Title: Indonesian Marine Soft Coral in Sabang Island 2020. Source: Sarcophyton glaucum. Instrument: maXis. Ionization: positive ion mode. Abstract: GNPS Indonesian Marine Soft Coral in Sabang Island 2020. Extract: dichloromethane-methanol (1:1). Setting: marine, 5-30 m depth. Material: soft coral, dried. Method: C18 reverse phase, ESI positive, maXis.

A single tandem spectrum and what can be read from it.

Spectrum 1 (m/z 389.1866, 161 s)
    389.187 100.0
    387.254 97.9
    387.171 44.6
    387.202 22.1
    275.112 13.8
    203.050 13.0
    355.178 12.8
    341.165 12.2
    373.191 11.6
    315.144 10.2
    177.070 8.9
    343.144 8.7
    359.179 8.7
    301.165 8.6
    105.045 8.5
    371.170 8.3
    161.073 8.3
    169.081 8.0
Fragments with one fitting formula: 105.045 C6H5N2+.
